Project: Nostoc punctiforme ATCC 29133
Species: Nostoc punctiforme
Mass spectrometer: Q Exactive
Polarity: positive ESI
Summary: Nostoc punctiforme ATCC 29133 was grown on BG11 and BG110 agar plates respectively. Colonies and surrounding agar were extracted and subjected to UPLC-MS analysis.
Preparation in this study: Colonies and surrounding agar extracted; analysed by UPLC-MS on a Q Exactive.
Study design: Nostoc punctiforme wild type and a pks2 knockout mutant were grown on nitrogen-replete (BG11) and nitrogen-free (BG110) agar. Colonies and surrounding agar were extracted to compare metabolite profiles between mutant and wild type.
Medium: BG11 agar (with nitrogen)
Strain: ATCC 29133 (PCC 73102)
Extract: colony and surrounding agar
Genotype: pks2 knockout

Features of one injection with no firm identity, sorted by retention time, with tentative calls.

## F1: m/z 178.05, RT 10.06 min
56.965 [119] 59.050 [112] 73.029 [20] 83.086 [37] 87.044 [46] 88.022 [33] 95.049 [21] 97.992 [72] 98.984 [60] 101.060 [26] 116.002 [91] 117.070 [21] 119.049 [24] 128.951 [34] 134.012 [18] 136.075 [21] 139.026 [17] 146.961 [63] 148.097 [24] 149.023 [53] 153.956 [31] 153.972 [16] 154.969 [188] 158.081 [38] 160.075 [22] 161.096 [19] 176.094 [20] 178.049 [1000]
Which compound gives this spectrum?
By mass alone: 101.060 C5H9O2+, 95.049 C6H7O+, 73.029 C3H5O2+.

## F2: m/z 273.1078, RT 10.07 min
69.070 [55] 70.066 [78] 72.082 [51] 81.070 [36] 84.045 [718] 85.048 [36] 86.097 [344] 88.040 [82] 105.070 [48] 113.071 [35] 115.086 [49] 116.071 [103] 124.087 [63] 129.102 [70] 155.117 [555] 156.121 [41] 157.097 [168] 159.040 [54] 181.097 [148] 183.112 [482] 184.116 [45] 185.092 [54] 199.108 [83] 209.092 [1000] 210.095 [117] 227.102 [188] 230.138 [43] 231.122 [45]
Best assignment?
By mass alone: 129.102 C6H13N2O+, 124.087 C6H10N3+, 116.071 C5H10NO2+, 88.040 C3H6NO2+, 86.097 C5H12N+, 84.045 C4H6NO+, 72.082 C4H10N+, 70.066 C4H8N+, 69.070 C5H9+. Possible markers: 86.097 (leucine or isoleucine immonium), 84.045 (glutamate or glutamine fragment).

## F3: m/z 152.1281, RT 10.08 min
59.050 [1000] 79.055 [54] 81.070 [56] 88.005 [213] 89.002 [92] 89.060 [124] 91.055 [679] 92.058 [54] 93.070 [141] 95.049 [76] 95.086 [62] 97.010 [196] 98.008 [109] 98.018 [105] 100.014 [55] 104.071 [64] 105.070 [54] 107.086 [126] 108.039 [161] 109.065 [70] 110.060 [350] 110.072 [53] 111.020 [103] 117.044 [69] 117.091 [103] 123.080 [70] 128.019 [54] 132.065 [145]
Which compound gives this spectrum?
Unassigned.

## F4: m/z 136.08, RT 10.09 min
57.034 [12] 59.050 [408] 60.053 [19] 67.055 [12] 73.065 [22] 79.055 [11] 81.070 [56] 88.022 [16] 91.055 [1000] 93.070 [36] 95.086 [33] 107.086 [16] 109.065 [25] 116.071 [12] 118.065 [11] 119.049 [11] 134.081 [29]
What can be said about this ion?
No annotation.

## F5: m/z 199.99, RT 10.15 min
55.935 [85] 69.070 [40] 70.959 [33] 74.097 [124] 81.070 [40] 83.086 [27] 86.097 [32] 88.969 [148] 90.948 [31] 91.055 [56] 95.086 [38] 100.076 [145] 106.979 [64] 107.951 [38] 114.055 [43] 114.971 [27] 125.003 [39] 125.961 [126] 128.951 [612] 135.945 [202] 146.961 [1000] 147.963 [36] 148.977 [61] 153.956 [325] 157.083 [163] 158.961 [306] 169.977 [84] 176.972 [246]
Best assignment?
Likely inorganic or metal-containing ion. Confidence 0.80.

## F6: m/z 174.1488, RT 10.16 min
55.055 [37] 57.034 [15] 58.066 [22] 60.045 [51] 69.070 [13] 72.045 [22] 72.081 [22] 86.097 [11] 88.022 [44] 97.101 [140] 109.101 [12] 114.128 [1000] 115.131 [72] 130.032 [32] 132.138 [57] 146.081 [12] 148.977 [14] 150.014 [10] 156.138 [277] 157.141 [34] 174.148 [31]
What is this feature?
By mass alone: 114.128 C7H16N+, 97.101 C7H13+, 60.045 C2H6NO+. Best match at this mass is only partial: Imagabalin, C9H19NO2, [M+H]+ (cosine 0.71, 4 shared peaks).

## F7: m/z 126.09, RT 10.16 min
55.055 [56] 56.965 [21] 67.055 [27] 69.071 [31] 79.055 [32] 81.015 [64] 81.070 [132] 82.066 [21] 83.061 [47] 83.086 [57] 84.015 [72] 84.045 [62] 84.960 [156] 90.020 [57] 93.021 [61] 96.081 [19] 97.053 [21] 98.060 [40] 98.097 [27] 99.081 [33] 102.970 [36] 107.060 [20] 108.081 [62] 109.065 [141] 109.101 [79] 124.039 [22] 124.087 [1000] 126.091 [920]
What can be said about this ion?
By mass alone: 109.065 C7H9O+, 108.081 C7H10N+, 84.045 C4H6NO+, 83.086 C6H11+, 81.070 C6H9+.

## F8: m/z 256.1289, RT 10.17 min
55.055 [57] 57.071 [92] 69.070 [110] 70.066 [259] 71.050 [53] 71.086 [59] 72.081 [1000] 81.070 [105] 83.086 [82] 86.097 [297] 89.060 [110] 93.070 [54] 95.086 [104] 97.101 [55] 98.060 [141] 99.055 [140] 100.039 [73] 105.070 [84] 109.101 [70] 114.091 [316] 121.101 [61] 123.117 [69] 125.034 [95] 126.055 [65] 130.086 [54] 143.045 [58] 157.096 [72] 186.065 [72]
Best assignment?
By mass alone: 125.034 C5H5N2O2+, 123.117 C9H15+, 114.091 C6H12NO+, 100.039 C4H6NO2+, 99.055 C4H7N2O+, 98.060 C5H8NO+, 97.101 C7H13+, 95.086 C7H11+, 93.070 C7H9+, 89.060 C4H9O2+, 86.097 C5H12N+, 83.086 C6H11+, 81.070 C6H9+, 72.081 C4H10N+, 71.086 C5H11+, 71.050 C4H7O+, 70.066 C4H8N+, 69.070 C5H9+, 55.055 C4H7+. Possible markers: 86.097 (leucine or isoleucine immonium), 70.066 (proline immonium).

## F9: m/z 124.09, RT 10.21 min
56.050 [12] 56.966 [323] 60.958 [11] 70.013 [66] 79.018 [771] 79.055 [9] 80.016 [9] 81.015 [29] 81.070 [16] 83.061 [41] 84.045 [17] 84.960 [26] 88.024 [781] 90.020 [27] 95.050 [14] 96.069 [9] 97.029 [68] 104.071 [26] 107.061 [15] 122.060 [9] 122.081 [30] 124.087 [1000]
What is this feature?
No confident match or formula.

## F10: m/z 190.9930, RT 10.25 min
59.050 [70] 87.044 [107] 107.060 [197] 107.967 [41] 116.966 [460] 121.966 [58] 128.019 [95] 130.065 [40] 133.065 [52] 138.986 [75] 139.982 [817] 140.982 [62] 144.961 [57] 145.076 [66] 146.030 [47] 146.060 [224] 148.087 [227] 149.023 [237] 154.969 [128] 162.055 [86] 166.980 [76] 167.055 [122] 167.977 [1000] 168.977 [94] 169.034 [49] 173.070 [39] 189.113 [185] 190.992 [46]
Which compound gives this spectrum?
Likely inorganic or metal-containing ion. Confidence 0.80.

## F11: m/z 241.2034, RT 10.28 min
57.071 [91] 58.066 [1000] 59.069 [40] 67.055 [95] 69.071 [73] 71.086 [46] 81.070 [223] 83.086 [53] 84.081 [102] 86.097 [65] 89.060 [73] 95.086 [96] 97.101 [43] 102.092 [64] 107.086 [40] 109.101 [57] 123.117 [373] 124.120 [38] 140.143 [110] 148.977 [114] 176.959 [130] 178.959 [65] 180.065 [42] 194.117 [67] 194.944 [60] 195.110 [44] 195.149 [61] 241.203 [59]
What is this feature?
By mass alone: 102.092 C5H12NO+, 86.097 C5H12N+, 84.081 C5H10N+.

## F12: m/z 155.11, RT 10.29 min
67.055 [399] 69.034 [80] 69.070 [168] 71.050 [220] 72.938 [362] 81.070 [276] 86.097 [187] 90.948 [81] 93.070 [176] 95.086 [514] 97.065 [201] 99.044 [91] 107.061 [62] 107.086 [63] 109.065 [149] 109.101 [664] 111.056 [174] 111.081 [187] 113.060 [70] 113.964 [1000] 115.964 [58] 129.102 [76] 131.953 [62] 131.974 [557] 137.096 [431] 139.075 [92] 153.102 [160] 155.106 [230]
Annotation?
No confident match or formula.

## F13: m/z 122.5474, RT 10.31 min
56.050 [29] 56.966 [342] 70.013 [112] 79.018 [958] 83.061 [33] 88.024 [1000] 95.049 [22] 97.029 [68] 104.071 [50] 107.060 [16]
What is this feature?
No confident match or formula.

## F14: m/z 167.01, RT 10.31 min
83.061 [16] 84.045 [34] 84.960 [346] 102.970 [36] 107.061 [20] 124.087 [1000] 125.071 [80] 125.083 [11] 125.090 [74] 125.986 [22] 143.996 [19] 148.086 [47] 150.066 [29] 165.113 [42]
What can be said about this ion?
Unassigned.

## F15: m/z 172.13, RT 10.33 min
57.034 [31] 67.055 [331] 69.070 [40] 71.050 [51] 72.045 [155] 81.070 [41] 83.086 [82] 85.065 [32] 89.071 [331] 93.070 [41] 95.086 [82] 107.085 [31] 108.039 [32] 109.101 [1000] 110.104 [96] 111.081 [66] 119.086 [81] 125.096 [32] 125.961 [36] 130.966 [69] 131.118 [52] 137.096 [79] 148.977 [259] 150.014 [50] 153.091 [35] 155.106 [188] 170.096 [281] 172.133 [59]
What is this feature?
By mass alone: 131.118 C6H15N2O+.

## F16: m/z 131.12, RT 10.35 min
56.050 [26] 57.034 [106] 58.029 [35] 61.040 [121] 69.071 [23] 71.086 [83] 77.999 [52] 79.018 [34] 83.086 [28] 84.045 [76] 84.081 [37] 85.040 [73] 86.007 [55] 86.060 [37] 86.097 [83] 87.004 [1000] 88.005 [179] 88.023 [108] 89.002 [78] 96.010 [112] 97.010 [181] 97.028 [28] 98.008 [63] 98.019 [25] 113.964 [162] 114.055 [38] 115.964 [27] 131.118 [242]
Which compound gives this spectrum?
By mass alone: 86.097 C5H12N+, 71.086 C5H11+.

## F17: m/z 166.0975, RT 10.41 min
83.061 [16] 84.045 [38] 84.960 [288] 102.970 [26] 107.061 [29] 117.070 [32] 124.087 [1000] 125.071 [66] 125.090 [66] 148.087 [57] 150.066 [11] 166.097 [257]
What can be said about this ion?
By mass alone: 125.071 C6H9N2O+, 124.087 C6H10N3+.

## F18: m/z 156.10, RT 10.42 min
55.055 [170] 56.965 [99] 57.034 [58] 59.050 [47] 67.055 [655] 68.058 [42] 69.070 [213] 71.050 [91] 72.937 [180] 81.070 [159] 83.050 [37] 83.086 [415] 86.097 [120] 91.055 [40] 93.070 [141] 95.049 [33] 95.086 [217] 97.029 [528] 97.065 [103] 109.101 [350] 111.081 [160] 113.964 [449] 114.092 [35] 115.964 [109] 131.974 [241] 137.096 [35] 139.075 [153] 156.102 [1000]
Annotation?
By mass alone: 114.092 C6H12NO+, 86.097 C5H12N+, 59.050 C3H7O+. Possible markers: 86.097 (leucine or isoleucine immonium).

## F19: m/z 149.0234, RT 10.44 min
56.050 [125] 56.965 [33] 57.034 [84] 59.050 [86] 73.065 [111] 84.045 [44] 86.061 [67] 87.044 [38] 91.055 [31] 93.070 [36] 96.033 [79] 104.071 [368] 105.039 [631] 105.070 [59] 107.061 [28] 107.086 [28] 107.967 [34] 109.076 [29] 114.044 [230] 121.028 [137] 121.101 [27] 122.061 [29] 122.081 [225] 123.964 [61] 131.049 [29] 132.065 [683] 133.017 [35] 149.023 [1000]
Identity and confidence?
By mass alone: 87.044 C4H7O2+, 86.061 C4H8NO+, 84.045 C4H6NO+.
